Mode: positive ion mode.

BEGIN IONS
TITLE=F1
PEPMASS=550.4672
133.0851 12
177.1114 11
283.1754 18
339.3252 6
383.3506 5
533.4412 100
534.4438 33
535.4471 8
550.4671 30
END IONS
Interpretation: Tentatively CCCCCCCCC=CCCCCCCCCOCCOCCOCCOCCOCCOCCO or a related isomer (C30H60O7, [M+NH4]+). (p = 0.55). Retention 558 s.
Peak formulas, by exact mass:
283.1754: C12H27O7+
533.4412: C30H61O7+ loss of NH3
550.4671: C30H64NO7+ (precursor)
Possible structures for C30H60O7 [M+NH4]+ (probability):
CCCCCCCCC=CCCCCCCCCOCCOCCOCCOCCOCCOCCO 0.55
something else 0.45

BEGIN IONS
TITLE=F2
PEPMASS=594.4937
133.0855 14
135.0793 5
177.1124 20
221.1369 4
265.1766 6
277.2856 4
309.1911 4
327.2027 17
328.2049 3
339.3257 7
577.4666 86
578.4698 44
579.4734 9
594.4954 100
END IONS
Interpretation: Tentatively CCCCCCCCC=CCCCCCCCCOCCOCCOCCOCCOCCOCCOCCO or a related isomer (C32H64O8, [M+NH4]+). (p = 0.53). Retention 554 s.
Peak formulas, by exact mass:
135.0793: C9H11O+
309.1911: C14H29O7+
327.2027: C14H31O8+
577.4666: C32H65O8+ loss of NH3
594.4954: C32H68NO8+ (precursor)
Possible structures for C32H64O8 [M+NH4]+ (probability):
CCCCCCCCC=CCCCCCCCCOCCOCCOCCOCCOCCOCCOCCO 0.53
something else 0.47

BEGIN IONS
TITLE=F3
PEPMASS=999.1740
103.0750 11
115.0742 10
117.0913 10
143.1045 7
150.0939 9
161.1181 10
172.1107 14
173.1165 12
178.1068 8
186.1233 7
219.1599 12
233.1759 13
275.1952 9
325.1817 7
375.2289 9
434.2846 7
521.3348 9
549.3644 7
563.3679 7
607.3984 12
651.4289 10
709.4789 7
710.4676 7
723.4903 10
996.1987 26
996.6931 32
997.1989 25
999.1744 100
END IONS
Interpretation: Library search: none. Formula: undetermined. Low-mass fragments fit 117.0913 C6H13O2+. Retention 556 s.

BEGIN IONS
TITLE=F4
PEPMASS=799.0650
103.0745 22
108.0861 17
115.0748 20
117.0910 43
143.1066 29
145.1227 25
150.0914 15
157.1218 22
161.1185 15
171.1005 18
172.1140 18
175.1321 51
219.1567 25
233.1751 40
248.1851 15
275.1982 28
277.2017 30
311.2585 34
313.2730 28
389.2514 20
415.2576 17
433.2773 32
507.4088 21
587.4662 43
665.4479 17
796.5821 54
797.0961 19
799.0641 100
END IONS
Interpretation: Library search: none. Formula: undetermined. Low-mass fragments fit 145.1227 C8H17O2+. Retention 556 s.

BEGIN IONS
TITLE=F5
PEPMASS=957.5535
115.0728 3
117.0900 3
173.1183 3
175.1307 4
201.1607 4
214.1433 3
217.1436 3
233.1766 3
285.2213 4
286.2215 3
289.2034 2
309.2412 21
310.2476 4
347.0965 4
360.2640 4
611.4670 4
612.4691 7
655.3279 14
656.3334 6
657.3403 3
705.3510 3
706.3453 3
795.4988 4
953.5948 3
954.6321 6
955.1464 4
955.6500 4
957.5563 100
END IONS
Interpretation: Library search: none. Formula: undetermined. Precursor loses C6H10O5 to 795.4988. Retention 561 s.

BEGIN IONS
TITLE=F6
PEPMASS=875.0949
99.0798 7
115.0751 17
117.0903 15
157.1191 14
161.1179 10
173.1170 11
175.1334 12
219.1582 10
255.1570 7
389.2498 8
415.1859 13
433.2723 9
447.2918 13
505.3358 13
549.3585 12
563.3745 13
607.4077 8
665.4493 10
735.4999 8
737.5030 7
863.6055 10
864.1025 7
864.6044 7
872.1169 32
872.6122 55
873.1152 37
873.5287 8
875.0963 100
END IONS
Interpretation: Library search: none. Formula: undetermined. Retention 549 s.

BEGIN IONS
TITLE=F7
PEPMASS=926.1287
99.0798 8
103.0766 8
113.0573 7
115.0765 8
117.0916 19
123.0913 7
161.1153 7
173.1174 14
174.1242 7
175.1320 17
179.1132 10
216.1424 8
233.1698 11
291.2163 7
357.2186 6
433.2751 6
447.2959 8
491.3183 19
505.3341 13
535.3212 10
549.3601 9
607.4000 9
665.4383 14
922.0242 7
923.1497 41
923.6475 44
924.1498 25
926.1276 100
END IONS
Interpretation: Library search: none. Formula: undetermined. Low-mass fragments fit 123.0913 C7H11N2+, 117.0916 C6H13O2+. Retention 552 s.

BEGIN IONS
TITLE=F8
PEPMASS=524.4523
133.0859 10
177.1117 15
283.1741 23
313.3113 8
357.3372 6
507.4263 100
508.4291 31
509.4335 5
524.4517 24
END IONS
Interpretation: Tentatively CCCCCCCCCCCCCCCCOCCOCCOCCOCCOCCOCCO or a related isomer (C28H58O7, [M+NH4]+). Likely class: Organooxygen compounds. (p = 0.52). Retention 549 s.
Peak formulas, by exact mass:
283.1741: C12H27O7+
507.4263: C28H59O7+ loss of NH3
524.4517: C28H62NO7+ (precursor)
Possible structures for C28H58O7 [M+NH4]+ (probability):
CCCCCCCCCCCCCCCCOCCOCCOCCOCCOCCOCCO 0.52
something else 0.48

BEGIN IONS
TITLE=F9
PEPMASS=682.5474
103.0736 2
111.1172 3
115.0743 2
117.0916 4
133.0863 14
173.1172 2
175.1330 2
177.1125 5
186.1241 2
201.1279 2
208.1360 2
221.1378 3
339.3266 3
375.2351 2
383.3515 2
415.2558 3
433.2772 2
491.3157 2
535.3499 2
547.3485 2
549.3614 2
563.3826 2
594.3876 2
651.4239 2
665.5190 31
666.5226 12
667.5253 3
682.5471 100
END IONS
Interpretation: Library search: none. Formula candidates: C36H76NO10+ 0.70. If right, neutral C36H72O10, [M+NH4]+. Assuming C36H76NO10+: main product ions: 665.5190 C36H73O10+, 415.2558 C18H39O10+, 375.2351 C19H35O7+, 339.3266 C22H43O2+, 201.1279 C14H17O+, 117.0916 C6H13O2+, 115.0743 C6H11O2+, 111.1172 C8H15+. Precursor loses NH3 to 665.5190. Retention 550 s.

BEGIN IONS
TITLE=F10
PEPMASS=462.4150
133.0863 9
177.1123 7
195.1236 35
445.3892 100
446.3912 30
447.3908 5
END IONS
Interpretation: Tentatively 2-[2-[2-(2-octadec-9-enoxyethoxy)ethoxy]ethoxy]ethanol, CCCCCCCCC=CCCCCCCCCOCCOCCOCCOCCO or a related isomer (C26H52O5, [M+NH4]+). Likely class: Organooxygen compounds. (p = 0.67). Retention 566 s.
Peak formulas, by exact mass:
195.1236: C8H19O5+
445.3892: C26H53O5+ loss of NH3
Possible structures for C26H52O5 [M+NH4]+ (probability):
2-[2-[2-(2-octadec-9-enoxyethoxy)ethoxy]ethoxy]ethanol, CCCCCCCCC=CCCCCCCCCOCCOCCOCCOCCO 0.67
something else 0.33

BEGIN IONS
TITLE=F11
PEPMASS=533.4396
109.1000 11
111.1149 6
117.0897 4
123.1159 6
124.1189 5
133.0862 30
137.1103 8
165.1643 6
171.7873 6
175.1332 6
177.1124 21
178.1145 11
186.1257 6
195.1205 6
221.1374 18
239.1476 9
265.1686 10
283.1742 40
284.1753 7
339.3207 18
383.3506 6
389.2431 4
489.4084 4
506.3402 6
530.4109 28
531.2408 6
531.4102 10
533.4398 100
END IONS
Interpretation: Tentative composition C30H61O7+. (p = 0.60). Retention 559 s.
Peak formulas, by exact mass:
109.1000: C8H13+
123.1159: C9H15+
165.1643: C12H21+
239.1476: C10H23O6+
283.1742: C12H27O7+
383.3506: C24H47O3+ loss of C6H14O4
533.4398: C30H61O7+ (precursor)

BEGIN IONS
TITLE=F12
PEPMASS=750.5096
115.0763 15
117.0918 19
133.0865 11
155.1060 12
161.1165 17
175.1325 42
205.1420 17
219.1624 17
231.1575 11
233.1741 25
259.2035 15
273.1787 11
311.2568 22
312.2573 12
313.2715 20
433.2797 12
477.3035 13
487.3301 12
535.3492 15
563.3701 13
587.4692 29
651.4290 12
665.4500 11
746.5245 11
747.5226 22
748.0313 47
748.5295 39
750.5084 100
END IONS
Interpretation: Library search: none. Formula: undetermined. Low-mass fragments fit 133.0865 C6H13O3+, 117.0918 C6H13O2+, 115.0763 C6H11O2+. Often a marker: 133.0865 (polyethylene glycol unit); isomers are possible. Retention 559 s.

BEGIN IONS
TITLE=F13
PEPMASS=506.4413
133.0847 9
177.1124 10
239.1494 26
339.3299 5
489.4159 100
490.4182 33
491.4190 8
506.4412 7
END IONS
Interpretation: Tentatively CCCCCCCCC=CCCCCCCCCOCCOCCOCCOCCOCCO or a related isomer (C28H56O6, [M+NH4]+). Likely class: Organooxygen compounds. (p = 0.59). Retention 561 s.
Peak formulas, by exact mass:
239.1494: C10H23O6+
489.4159: C28H57O6+ loss of NH3
506.4412: C28H60NO6+ (precursor)
Possible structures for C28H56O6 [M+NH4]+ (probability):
CCCCCCCCC=CCCCCCCCCOCCOCCOCCOCCOCCO 0.59
something else 0.41

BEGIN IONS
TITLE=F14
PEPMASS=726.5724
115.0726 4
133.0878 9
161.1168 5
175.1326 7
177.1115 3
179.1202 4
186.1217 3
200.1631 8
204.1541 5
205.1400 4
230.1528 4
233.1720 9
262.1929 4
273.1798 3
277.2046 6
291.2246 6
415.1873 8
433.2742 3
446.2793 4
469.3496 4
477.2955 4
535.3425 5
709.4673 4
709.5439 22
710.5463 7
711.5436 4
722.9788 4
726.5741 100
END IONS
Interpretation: Tentative composition C38H80NO11+. A better scan would help confirm this. Retention 547 s.

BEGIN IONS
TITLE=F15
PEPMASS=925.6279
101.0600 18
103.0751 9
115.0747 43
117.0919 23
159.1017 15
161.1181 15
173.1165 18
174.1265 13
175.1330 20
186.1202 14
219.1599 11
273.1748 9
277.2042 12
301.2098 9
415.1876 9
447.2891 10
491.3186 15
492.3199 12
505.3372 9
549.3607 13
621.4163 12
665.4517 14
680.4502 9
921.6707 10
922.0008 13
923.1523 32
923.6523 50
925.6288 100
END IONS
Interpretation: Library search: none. Formula: undetermined. Low-mass fragments fit 117.0919 C6H13O2+, 101.0600 C5H9O2+. Retention 551 s.

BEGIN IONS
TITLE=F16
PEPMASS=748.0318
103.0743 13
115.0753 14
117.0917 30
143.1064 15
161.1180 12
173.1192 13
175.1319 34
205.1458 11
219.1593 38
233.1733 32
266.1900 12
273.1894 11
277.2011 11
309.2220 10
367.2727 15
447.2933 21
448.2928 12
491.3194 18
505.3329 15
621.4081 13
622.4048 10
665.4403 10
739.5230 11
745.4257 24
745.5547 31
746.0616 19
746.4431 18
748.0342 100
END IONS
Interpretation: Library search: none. Formula: undetermined. Low-mass fragments fit 117.0917 C6H13O2+. Retention 550 s.

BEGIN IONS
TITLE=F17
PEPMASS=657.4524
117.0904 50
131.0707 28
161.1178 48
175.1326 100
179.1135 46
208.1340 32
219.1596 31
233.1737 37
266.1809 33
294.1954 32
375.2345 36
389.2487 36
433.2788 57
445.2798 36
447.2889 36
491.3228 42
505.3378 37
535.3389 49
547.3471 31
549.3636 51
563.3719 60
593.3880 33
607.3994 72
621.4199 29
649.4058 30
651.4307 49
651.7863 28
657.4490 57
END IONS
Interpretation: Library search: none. Formula: undetermined. Low-mass fragments fit 131.0707 C6H11O3+. Retention 563 s.

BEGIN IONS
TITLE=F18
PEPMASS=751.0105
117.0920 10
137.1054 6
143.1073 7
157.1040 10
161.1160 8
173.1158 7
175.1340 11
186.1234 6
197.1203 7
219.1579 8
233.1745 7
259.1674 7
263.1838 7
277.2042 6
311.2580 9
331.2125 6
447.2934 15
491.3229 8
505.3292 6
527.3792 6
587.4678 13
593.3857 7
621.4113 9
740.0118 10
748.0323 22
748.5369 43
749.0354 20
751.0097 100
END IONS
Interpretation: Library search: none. Formula: undetermined. Low-mass fragments fit 143.1073 C8H15O2+, 117.0920 C6H13O2+. Retention 552 s.

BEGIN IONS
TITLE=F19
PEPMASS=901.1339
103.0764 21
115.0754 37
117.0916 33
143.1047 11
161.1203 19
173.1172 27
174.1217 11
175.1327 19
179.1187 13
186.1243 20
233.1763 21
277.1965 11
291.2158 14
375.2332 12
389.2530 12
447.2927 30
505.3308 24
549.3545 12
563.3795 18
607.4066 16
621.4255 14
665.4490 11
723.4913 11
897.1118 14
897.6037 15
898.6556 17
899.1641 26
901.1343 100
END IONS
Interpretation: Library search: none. Formula: undetermined. Low-mass fragments fit 117.0916 C6H13O2+, 103.0764 C5H11O2+. Retention 564 s.

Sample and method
Organism or sample type: Cyanobacteria
Instrument: maXis
Study: Cyanobacteria Plate 32 33 34
Repository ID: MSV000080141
